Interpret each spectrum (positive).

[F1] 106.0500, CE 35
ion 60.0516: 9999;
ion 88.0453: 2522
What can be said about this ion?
Best ion formula, uncertain: C3H8NO3+. A better scan would help confirm this. Much of the strong signal is not assigned to this ion. RT = 5.8 min

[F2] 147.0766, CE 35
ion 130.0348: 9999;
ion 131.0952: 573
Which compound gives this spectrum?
Best ion formula, uncertain: C5H11N2O3+. A better scan would help confirm this. Much of the strong signal is not assigned to this ion. RT = 5.8 min

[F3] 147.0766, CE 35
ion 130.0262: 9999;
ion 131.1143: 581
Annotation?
Best ion formula, uncertain: C5H11N2O3+. This ion alone may not settle the call. Much of the strong signal is not assigned to this ion. RT = 5.8 min

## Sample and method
Listed for the study as a whole: Jatropha curcas, blank sample
MS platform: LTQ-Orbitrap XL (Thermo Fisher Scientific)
Sample: tissue: fruit; isolate: KDRI2022_SE15_JC0001; dev stage: stage 1 (female flower-buds); organism: Jatropha curcas
Title: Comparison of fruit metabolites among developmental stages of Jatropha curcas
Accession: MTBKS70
